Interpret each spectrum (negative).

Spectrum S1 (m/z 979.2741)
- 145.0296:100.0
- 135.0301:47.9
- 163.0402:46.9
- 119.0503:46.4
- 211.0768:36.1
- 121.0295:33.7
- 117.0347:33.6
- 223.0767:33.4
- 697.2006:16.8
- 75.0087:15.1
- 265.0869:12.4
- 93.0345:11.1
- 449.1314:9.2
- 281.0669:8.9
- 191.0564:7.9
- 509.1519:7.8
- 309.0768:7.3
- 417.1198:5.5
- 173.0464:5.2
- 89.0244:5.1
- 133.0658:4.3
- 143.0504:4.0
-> Small ions: 93.0345 C6H5O-, 89.0244 C3H5O3-, 75.0087 C2H3O3-. Energy setting: 27.5.

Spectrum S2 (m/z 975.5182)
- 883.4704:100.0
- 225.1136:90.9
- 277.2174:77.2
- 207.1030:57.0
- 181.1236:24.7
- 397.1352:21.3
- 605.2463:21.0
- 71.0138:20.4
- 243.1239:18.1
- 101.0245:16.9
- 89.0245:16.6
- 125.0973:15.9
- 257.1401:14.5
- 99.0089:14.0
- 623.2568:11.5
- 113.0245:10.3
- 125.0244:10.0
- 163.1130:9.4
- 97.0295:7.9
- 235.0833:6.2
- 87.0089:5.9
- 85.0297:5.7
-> Small ions: 163.1130 C11H15O-, 125.0973 C8H13O-, 125.0244 C6H5O3-, 113.0245 C5H5O3-, 101.0245 C4H5O3-, 99.0089 C4H3O3-, 97.0295 C5H5O2-, 89.0245 C3H5O3-, 87.0089 C3H3O3-, 85.0297 C4H5O2-, 71.0138 C3H3O2-. Energy setting: 27.5.

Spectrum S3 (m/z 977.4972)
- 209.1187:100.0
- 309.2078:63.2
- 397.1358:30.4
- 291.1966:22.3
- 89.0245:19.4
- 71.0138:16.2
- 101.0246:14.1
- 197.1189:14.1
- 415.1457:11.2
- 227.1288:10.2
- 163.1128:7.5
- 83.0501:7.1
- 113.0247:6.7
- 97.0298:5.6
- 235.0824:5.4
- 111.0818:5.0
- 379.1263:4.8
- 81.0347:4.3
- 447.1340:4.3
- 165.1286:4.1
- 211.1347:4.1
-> Small ions: 163.1128 C11H15O-, 113.0247 C5H5O3-, 101.0246 C4H5O3-, 97.0298 C5H5O2-, 89.0245 C3H5O3-, 83.0501 C5H7O-, 71.0138 C3H3O2-. Energy setting: 27.5.

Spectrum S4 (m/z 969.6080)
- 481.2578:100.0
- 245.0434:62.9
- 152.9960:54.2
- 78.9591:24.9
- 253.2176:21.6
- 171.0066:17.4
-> Best ion formula, uncertain: C52H90O14P-. (p = 0.63). Energy setting: 27.5.
Fragment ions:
  481.2578 C22H42O9P-
  253.2176 C16H29O2-
  245.0434 C6H14O8P-
  171.0066 C3H8O6P-
  152.9960 C3H6O5P-
  78.9591 O3P-

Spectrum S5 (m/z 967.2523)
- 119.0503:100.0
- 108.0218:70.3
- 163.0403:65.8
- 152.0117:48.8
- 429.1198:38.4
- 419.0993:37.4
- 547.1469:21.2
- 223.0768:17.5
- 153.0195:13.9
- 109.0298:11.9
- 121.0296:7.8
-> Best ion formula, uncertain: C46H47O23-. (p = 0.61). Energy setting: 27.5.
Fragment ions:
  547.1469 C26H27O13-
  429.1198 C22H21O9-
  419.0993 C20H19O10-
  223.0768 C15H11O2-
  163.0403 C9H7O3-
  153.0195 C7H5O4-
  152.0117 C7H4O4-•
  121.0296 C7H5O2-
  119.0503 C8H7O-
  109.0298 C6H5O2-
  108.0218 C6H4O2-•

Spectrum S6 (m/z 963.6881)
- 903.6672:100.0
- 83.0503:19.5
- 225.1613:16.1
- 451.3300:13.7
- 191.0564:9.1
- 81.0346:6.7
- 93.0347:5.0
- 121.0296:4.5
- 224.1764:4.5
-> [M+CH3COO]- of C48H88N8O8; best candidate, uncertain: O=C1CCCCC(=O)NCCCCCCNC(=O)CCCCC(=O)NCCCCCCNC(=O)CCCCC(=O)NCCCCCCNC(=O)CCCCC(=O)NCCCCCCN1. (p = 0.66). Energy setting: 27.5.
Ranked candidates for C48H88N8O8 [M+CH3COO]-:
  O=C1CCCCC(=O)NCCCCCCNC(=O)CCCCC(=O)NCCCCCCNC(=O)CCCCC(=O)NCCCCCCNC(=O)CCCCC(=O)NCCCCCCN1 0.66
  other 0.34
Fragment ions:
  903.6672 C48H87N8O8- (C2H4O2 lost)
  225.1613 C12H21N2O2-
  224.1764 C12H22N3O-
  191.0564 C7H11O6-
  121.0296 C7H5O2-
  93.0347 C6H5O-
  83.0503 C5H7O-
  81.0346 C5H5O-

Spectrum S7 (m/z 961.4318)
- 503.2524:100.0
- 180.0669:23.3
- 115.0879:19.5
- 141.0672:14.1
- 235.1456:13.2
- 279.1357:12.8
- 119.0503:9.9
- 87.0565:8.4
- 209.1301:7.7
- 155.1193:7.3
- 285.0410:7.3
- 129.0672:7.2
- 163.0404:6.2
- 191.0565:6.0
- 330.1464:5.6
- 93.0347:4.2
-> Small ions: 155.1193 C8H15N2O-, 141.0672 C6H9N2O2-, 129.0672 C5H9N2O2-, 115.0879 C5H11N2O-, 87.0565 C3H7N2O-. Energy setting: 27.5.

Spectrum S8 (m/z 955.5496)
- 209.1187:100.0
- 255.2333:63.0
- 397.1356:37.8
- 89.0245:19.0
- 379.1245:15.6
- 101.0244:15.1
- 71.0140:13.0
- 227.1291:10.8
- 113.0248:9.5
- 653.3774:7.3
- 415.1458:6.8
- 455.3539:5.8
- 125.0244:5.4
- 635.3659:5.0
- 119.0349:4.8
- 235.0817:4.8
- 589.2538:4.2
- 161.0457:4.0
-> Small ions: 125.0244 C6H5O3-, 113.0248 C5H5O3-, 101.0244 C4H5O3-, 89.0245 C3H5O3-, 71.0140 C3H3O2-. Energy setting: 27.5.

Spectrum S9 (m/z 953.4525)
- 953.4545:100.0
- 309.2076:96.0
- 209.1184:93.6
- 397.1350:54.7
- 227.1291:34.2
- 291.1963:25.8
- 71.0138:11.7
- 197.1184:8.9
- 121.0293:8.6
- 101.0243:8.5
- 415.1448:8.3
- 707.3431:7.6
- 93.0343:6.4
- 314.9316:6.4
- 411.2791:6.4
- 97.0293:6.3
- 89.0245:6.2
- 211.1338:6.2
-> Best ion formula, uncertain: C45H74ClO19-. (p = 0.59). Energy setting: 27.5.
Fragment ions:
  953.4545 precursor
  707.3431 C34H56ClO13-
  415.1448 C15H27O13-
  397.1350 C15H25O12-
  314.9316 C2H3O18-
  309.2076 C18H29O4-
  291.1963 C18H27O3-
  227.1291 C12H19O4-
  211.1338 C12H19O3-
  209.1184 C12H17O3-
  197.1184 C11H17O3-
  121.0293 C7H5O2-
  101.0243 C4H5O3-
  97.0293 C5H5O2-
  93.0343 C6H5O-
  89.0245 C3H5O3-
  71.0138 C3H3O2-

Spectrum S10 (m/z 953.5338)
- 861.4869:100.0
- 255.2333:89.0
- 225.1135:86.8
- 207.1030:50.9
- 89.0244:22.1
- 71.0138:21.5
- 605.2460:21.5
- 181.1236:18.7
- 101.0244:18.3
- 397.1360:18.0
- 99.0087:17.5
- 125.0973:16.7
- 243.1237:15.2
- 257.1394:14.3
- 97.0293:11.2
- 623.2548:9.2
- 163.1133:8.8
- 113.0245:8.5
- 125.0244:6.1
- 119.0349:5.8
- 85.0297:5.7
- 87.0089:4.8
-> Small ions: 163.1133 C11H15O-, 125.0973 C8H13O-, 125.0244 C6H5O3-, 113.0245 C5H5O3-, 101.0244 C4H5O3-, 99.0087 C4H3O3-, 97.0293 C5H5O2-, 89.0244 C3H5O3-, 85.0297 C4H5O2-, 71.0138 C3H3O2-. Energy setting: 27.5.

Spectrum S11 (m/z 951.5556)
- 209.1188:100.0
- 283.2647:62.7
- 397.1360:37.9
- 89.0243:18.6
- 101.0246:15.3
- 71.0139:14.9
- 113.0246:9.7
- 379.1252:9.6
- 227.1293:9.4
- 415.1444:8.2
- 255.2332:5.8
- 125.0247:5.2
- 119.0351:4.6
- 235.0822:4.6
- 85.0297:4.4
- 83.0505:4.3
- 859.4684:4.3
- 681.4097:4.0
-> Small ions: 125.0247 C6H5O3-, 113.0246 C5H5O3-, 101.0246 C4H5O3-, 89.0243 C3H5O3-, 71.0139 C3H3O2-. Energy setting: 27.5.

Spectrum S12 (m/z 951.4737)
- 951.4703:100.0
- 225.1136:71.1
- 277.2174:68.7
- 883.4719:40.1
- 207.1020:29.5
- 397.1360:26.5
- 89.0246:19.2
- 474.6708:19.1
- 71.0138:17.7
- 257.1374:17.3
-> Small ions: 89.0246 C3H5O3-, 71.0138 C3H3O2-. Energy setting: 27.5.

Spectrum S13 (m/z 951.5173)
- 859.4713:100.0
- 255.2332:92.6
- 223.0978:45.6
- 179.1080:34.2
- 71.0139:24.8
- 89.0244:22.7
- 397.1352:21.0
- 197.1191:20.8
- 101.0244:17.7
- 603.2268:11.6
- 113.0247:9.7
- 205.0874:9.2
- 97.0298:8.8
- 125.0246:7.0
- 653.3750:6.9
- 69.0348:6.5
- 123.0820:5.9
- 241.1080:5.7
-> Small ions: 125.0246 C6H5O3-, 123.0820 C8H11O-, 113.0247 C5H5O3-, 101.0244 C4H5O3-, 97.0298 C5H5O2-, 89.0244 C3H5O3-, 71.0139 C3H3O2-, 69.0348 C4H5O-. Energy setting: 27.5.

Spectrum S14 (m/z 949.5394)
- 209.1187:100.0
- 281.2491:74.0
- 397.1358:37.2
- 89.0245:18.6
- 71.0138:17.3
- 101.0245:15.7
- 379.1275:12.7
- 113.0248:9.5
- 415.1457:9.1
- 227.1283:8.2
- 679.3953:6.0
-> Small ions: 113.0248 C5H5O3-, 101.0245 C4H5O3-, 89.0245 C3H5O3-, 71.0138 C3H3O2-. Energy setting: 27.5.

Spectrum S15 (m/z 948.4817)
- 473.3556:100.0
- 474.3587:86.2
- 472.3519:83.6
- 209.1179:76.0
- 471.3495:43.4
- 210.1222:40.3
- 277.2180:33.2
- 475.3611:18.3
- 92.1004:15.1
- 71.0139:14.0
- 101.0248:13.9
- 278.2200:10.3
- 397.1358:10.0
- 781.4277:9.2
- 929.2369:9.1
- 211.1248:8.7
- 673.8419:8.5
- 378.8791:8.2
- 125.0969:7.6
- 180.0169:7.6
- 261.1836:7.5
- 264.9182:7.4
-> Small ions: 101.0248 C4H5O3-, 71.0139 C3H3O2-. Energy setting: 27.5.

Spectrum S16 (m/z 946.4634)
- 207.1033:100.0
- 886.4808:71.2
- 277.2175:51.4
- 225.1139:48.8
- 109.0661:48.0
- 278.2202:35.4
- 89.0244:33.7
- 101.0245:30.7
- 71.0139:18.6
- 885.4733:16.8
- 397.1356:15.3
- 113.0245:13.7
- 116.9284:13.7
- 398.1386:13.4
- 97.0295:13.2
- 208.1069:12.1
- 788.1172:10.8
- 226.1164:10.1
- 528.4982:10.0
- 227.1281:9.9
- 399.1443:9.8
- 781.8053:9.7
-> Small ions: 113.0245 C5H5O3-, 109.0661 C7H9O-, 101.0245 C4H5O3-, 97.0295 C5H5O2-, 89.0244 C3H5O3-, 71.0139 C3H3O2-. Energy setting: 27.5.

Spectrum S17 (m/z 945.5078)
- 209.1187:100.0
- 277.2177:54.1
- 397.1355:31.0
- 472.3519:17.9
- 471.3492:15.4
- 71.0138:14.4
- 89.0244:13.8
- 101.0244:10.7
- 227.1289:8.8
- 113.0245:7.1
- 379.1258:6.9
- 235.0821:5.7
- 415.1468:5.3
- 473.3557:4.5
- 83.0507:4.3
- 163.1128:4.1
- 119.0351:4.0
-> Small ions: 113.0245 C5H5O3-, 101.0244 C4H5O3-, 89.0244 C3H5O3-, 71.0138 C3H3O2-. Energy setting: 27.5.

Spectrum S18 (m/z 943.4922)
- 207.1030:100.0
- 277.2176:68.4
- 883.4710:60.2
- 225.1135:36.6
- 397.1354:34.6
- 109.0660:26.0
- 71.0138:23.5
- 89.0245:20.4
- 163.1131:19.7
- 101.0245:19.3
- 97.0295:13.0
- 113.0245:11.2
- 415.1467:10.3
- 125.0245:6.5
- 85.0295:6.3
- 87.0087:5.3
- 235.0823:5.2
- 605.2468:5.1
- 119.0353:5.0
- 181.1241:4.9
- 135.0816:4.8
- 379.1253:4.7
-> Best ion formula, uncertain: C47H75O19-. (p = 0.81). Energy setting: 27.5.
Fragment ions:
  883.4710 C45H71O17- (C2H4O2 lost)
  605.2468 C27H41O15-
  415.1467 C15H27O13-
  397.1354 C15H25O12-
  379.1253 C15H23O11-
  277.2176 C18H29O2-
  235.0823 C9H15O7-
  225.1135 C12H17O4-
  207.1030 C12H15O3-
  181.1241 C11H17O2-
  163.1131 C11H15O-
  135.0816 C9H11O-
  125.0245 C6H5O3-
  119.0353 C4H7O4-
  113.0245 C5H5O3-
  109.0660 C7H9O-
  101.0245 C4H5O3-
  97.0295 C5H5O2-
  89.0245 C3H5O3-
  87.0087 C3H3O3-
  85.0295 C4H5O2-
  71.0138 C3H3O2-

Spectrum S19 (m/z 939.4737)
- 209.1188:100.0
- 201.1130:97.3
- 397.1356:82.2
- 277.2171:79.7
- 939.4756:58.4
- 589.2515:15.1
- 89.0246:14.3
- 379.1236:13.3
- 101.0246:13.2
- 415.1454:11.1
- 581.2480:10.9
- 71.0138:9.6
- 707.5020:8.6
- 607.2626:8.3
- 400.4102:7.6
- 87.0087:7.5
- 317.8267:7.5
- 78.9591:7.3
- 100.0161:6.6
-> Small ions: 101.0246 C4H5O3-, 89.0246 C3H5O3-, 87.0087 C3H3O3-, 71.0138 C3H3O2-. Energy setting: 27.5.

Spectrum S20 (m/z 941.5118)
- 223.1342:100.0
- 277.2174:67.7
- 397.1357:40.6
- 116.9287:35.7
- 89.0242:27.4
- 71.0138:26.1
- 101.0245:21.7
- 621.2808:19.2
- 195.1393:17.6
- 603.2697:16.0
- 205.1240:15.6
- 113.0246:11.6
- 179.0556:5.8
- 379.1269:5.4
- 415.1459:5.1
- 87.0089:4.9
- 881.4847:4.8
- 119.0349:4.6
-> Small ions: 113.0246 C5H5O3-, 101.0245 C4H5O3-, 89.0242 C3H5O3-, 71.0138 C3H3O2-. Energy setting: 27.5.

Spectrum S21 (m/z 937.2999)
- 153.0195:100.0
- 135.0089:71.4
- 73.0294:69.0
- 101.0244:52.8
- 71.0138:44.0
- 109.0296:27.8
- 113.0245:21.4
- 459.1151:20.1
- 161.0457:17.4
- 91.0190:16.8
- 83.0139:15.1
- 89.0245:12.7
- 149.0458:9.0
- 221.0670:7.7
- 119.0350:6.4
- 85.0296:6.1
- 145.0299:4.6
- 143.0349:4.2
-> Small ions: 161.0457 C6H9O5-, 149.0458 C5H9O5-, 119.0350 C4H7O4-, 113.0245 C5H5O3-, 109.0296 C6H5O2-, 101.0244 C4H5O3-, 89.0245 C3H5O3-, 85.0296 C4H5O2-, 83.0139 C4H3O2-, 73.0294 C3H5O2-, 71.0138 C3H3O2-. Energy setting: 27.5.

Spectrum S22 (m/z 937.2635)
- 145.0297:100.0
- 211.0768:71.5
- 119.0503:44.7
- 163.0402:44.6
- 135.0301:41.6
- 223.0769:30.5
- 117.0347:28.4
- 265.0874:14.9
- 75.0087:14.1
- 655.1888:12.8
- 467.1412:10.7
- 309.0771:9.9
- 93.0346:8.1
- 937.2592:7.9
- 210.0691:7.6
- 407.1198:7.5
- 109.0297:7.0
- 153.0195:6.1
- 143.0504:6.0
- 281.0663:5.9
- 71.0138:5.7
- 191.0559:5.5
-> Small ions: 109.0297 C6H5O2-, 93.0346 C6H5O-, 75.0087 C2H3O3-, 71.0138 C3H3O2-. Energy setting: 27.5.

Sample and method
Study organism: Prunus persica
Acquired on: Q Exactive
Data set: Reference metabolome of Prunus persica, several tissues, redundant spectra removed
